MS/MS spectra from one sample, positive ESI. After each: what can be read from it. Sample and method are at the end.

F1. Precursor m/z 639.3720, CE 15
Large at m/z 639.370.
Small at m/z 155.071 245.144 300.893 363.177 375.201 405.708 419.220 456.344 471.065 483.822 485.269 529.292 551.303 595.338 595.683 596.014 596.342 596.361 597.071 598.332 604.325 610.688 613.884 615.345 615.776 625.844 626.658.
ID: Likely multiply charged ion. This ion alone may not settle the call. The spectrum may be mixed. It comes off at 8.7 min.

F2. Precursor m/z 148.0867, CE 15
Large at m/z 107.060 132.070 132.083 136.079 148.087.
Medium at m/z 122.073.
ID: Ion formula probably C8H10N3+. This ion alone may not settle the call. Some main peaks are unassigned, so the spectrum may be mixed. The spectrum may be mixed. It comes off at 11.0 min.

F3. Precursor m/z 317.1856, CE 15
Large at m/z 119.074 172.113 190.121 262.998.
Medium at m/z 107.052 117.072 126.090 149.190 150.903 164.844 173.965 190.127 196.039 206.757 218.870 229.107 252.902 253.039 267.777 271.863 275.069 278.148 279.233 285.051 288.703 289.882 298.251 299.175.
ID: Ion formula probably C18H25N2O3+. Some main peaks are unassigned, so the spectrum may be mixed. The spectrum may be mixed. It comes off at 7.8 min.

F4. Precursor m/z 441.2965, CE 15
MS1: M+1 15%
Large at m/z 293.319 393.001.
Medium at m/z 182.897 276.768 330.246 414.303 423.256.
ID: Ion formula probably C26H42NaO4+. This ion alone may not settle the call. It comes off at 11.3 min.

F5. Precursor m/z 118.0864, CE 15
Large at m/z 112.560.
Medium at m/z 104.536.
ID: Ion formula probably C5H12NO2+. This scan alone may not settle the call. Some main peaks are unassigned, so the spectrum may be mixed. The spectrum may be mixed. It comes off at 13.5 min.

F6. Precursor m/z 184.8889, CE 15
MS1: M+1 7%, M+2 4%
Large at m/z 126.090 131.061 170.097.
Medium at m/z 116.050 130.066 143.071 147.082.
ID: Not annotated. It comes off at 10.8 min.

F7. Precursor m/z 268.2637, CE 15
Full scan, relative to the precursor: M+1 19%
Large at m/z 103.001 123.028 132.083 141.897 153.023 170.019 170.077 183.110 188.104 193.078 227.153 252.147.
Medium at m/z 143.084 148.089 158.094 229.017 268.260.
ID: Ion formula probably C17H34NO+. May be an in-source fragment. Some main peaks are unassigned, so the spectrum may be mixed. It comes off at 8.0 min.

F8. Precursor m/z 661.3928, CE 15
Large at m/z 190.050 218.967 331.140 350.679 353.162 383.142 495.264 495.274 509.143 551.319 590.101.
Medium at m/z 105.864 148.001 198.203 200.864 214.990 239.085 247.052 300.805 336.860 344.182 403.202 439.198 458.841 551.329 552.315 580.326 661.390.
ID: Ion formula probably C35H58NaO10+. The call may need more than this one scan. Some main peaks are unassigned, so the spectrum may be mixed. The spectrum may be mixed. It comes off at 12.6 min.

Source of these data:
MS platform: Waters SYNAPT G2-S
